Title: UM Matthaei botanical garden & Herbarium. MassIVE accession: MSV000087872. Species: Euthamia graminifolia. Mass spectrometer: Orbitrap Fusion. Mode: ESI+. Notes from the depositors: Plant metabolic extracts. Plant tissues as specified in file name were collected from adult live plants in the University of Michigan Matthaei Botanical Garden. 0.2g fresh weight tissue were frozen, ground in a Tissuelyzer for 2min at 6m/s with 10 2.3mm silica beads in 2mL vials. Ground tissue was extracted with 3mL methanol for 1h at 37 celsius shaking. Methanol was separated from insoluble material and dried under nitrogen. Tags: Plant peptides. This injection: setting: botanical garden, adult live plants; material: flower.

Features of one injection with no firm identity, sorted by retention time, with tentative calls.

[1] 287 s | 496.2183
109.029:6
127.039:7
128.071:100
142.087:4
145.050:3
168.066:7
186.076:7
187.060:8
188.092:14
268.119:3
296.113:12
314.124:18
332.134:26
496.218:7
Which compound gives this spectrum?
Fragment formulas: 332.134 C14H22NO8+, 314.124 C14H20NO7+, 188.092 C8H14NO4+, 128.071 C6H10NO2+. Ion C24H34NO10+, likely [M+H]+ of C24H33NO10; structure open. Confidence 0.86.

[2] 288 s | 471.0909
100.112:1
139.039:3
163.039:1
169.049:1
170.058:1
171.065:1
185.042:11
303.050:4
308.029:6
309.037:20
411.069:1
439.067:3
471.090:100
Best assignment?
Losses from the precursor: C6H10O5 to 309.037. Tentative composition C23H19O11+. A better scan would help confirm this.

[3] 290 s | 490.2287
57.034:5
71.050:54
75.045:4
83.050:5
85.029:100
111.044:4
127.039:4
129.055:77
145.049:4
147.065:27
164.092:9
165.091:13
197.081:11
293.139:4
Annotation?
Assigned ions: 197.081 C10H13O4+, 165.091 C10H13O2+, 147.065 C6H11O4+, 129.055 C6H9O3+, 85.029 C4H5O2+, 71.050 C4H7O+. Tentatively Eugenol rutinoside, C=CCc1ccc(OC2OC(COC3OC(C)C(O)C(O)C3O)C(O)C(O)C2O)c(OC)c1 or a related isomer (C22H32O11, [M+NH4]+). Confidence 0.52.
Candidates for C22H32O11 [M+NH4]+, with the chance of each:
  Eugenol rutinoside, C=CCc1ccc(OC2OC(COC3OC(C)C(O)C(O)C3O)C(O)C(O)C2O)c(OC)c1 35%
  something else 65%

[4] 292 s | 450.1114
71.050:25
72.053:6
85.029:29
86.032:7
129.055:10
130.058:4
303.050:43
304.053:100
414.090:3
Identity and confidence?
Losses from the precursor: C6H10O4 to 304.053. Low-mass fragments fit 129.055 C6H9O3+, 85.029 C4H5O2+, 71.050 C4H7O+.

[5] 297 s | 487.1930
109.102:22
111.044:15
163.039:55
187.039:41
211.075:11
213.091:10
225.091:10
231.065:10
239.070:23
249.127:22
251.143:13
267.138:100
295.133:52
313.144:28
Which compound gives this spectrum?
Low-mass fragments fit 111.044 C6H7O2+, 109.102 C8H13+.

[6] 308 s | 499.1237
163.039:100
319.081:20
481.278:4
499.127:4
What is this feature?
Assigned ions: 319.081 C16H15O7+, 163.039 C9H7O3+. [M+H-H2O]+ of C25H24O12; best candidate, uncertain: Isochlorogenic acid A, O=C(C=Cc1ccc(O)c(O)c1)OC1CC(O)(C(=O)O)CC(OC(=O)C=Cc2ccc(O)c(O)c2)C1O. Class: Organooxygen compounds. Confidence 0.51.
Candidates, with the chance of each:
  Isochlorogenic acid A, O=C(C=Cc1ccc(O)c(O)c1)OC1CC(O)(C(=O)O)CC(OC(=O)C=Cc2ccc(O)c(O)c2)C1O as [M+H-H2O]+ 51%
  3,4-di-O-caffeoylquinic acid, O=C(C=Cc1ccc(O)c(O)c1)OC1CC(O)(C(=O)O)CC(O)C1OC(=O)C=Cc1ccc(O)c(O)c1 as [M+H-H2O]+ 6%
  Cynarin, O=C(C=Cc1ccc(O)c(O)c1)OC1CC(OC(=O)C=Cc2ccc(O)c(O)c2)(C(=O)O)CC(O)C1O as [M+H-H2O]+ 6%
  3,4-Dicaffeoyl-1,5-quinolactone, O=C(C=Cc1ccc(O)c(O)c1)OC1CC2(O)CC(OC2=O)C1OC(=O)C=Cc1ccc(O)c(O)c1 as [M+H]+ 5%
  something else 32%

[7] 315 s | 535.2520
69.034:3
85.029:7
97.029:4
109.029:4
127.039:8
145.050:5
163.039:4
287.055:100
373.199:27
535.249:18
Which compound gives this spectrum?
Losses from the precursor: C6H10O5 to 373.199. Ion C26H40NaO10+, likely [M+Na]+ of C26H40O10; structure open. A better scan would help confirm this. Confidence 0.92.

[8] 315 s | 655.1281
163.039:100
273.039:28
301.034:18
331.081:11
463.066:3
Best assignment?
Tentative composition C31H27O16+. A better scan would help confirm this. Confidence 0.70.

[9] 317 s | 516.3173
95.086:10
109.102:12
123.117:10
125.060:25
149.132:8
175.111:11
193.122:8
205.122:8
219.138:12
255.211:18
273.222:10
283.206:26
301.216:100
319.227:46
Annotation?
Ion C26H46NO9+, likely [M+NH4]+ of C26H42O9; structure open. Confidence 0.99.

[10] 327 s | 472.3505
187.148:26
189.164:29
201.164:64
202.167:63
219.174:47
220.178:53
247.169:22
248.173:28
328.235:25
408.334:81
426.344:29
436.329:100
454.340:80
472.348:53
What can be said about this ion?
Losses from the precursor: H2O to 454.340, 2 H2O to 436.329, CH2O2 to 426.344, CH2O2 + H2O to 408.334. Ion formula C30H47O4+; adduct and structure open. What was isolated is the M+1 isotope of that ion.

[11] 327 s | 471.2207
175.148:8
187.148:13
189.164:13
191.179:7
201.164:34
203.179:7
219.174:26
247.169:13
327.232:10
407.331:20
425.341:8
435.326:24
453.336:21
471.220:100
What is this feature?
Ion C21H36NaO10+, likely [M+Na]+ of C21H36O10; structure open. A better scan would help confirm this. Confidence 0.76.
Candidates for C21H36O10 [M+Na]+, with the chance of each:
  Linalyl beta-vicianoside, C=CC(C)(CCC=C(C)C)OC1OC(COC2OCC(O)C(O)C2O)C(O)C(O)C1O 28%
  C=CC(C)(CCC=C(C)C)OC1OC(COC2OC(CO)C(O)C2O)C(O)C(O)C1O 9%
  CC(C)=CCCC(C)=CCOC1OC(COC2OC(CO)C(O)C2O)C(O)C(O)C1O 5%
  C=CC(C)(CCC=C(C)C)OC1OC(COC2OCC(O)(CO)C2O)C(O)C(O)C1O 3%
  something else 55%

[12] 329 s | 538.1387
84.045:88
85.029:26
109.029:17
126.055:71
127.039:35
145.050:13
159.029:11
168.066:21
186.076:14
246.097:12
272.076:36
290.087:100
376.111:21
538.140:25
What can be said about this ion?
Peaks explained: 290.087 C11H16NO8+, 272.076 C11H14NO7+, 127.039 C6H7O3+, 126.055 C6H8NO2+, 85.029 C4H5O2+, 84.045 C4H6NO+. Tentative composition C20H28NO16+. Confidence 0.75.

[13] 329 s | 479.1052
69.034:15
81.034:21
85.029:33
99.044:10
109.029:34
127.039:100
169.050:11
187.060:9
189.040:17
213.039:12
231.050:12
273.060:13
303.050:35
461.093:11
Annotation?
Fragments: 303.050 C15H11O7+, 127.039 C6H7O3+, 109.029 C6H5O2+. Ion C18H23O15+, likely [M+H]+ of C18H22O15; structure open. Confidence 0.75.

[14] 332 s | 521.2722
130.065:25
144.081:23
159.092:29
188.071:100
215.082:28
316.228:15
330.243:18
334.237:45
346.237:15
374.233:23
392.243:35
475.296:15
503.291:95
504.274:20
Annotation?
Tentative composition C26H42NaO9+. A better scan would help confirm this.

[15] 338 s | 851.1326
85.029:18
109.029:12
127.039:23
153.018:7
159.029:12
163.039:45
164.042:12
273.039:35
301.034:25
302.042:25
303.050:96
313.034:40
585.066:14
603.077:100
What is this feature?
Ion C39H31O22+, likely [M+H]+ of C39H30O22; structure open. Class: Flavonoids. Confidence 0.75.

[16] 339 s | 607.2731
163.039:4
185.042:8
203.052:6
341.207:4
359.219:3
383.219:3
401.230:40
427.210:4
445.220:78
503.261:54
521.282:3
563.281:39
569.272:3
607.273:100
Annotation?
Losses from the precursor: C6H10O5 to 445.220. Fragment formulas: 503.261 C26H40NaO8+, 445.220 C23H34NaO7+. Ion C29H44NaO12+, likely [M+Na]+ of C29H44O12; structure open. Class: Prenol lipids. Confidence 0.89.

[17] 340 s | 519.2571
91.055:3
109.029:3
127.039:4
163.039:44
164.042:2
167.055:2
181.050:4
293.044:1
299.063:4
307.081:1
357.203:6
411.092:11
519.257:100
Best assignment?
Main product ions: 357.203 C20H30NaO4+, 181.050 C9H9O4+, 163.039 C9H7O3+, 127.039 C6H7O3+. Ion C26H40NaO9+, likely [M+Na]+ of C26H40O9; structure open. Confidence 0.84.

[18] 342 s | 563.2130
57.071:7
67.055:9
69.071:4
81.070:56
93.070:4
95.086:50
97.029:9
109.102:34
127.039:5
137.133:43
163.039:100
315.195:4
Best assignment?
Tentative composition C28H35O12+. Confidence 0.69.

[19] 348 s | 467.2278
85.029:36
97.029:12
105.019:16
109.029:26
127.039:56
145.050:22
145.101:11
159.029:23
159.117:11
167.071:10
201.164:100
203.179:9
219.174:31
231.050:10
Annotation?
Ion formula C24H35O9+; adduct and structure open. A better scan would help confirm this. Confidence 0.96.

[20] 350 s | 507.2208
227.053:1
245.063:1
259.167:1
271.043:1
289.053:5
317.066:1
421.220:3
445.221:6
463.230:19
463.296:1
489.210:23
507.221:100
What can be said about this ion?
Losses from the precursor: H2O to 489.210, CO2 to 463.230, C3H2O3 to 421.220. Ion C24H36NaO10+, likely [M+Na]+ of C24H36O10; structure open. Confidence 0.76.

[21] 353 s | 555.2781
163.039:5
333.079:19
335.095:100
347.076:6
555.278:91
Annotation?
Ion C26H44NaO11+, likely [M+Na]+ of C26H44O11; structure open. Confidence 0.85.

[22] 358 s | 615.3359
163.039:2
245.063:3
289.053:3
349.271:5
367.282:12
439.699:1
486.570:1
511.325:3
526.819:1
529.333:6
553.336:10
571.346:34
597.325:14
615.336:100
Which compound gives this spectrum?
Losses from the precursor: H2O to 597.325, CO2 to 571.346. Ion C29H52NaO12+, likely [M+Na]+ of C29H52O12; structure open. Confidence 0.87.

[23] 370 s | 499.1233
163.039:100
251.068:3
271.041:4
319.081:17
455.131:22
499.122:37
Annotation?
Tentative composition C23H24NaO11+. Confidence 0.57.

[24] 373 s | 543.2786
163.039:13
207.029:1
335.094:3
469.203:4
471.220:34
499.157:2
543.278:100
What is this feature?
Tentative formulas, best first: C25H44NaO11+ 0.53. If right, neutral C25H44O11, [M+Na]+. Under C25H44NaO11+: fragments: 471.220 C21H36NaO10+, 163.039 C9H7O3+.

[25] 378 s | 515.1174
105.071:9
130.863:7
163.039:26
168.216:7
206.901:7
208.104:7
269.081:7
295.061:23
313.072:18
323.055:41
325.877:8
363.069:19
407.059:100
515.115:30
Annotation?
Tentative composition C23H24NaO12+. A better scan would help confirm this. Confidence 0.67.

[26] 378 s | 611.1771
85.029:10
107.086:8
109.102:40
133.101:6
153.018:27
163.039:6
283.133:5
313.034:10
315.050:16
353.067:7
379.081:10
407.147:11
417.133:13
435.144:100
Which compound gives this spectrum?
Losses from the precursor: C6H8O6 to 435.144. Tentative composition C31H31O13+. Confidence 0.83.
Candidates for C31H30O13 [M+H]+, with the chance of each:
  Cc1cc(Oc2cc(-c3cc(=O)c4c(O)cc(OC5OC(C(=O)O)C(O)C(O)C5O)cc4o3)ccc2O)c(C(C)C)cc1O 13%
  Cc1cc(Oc2ccc(-c3cc(=O)c4c(O)cc(OC5OC(C(=O)O)C(O)C(O)C5O)cc4o3)cc2O)c(C(C)C)cc1O 6%
  something else 81%

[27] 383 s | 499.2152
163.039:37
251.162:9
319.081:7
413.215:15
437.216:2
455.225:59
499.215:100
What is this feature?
Losses from the precursor: CO2 to 455.225, C3H2O3 to 413.215. Main product ions: 455.225 C21H36NaO9+, 163.039 C9H7O3+. Ion C22H36NaO11+, likely [M+Na]+ of C22H36O11; structure open. Confidence 0.88.

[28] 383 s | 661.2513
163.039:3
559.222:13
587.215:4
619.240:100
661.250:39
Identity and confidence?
Losses from the precursor: C2H2O to 619.240. Tentative formulas, best first: C34H37N4O10+ 0.08.

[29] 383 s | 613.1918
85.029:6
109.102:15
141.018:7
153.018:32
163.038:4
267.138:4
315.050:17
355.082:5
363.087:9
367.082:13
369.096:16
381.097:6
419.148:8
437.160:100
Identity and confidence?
Losses from the precursor: C6H8O6 to 437.160. Ion C31H33O13+, likely [M+H]+ of C31H32O13; structure open. Confidence 0.86.
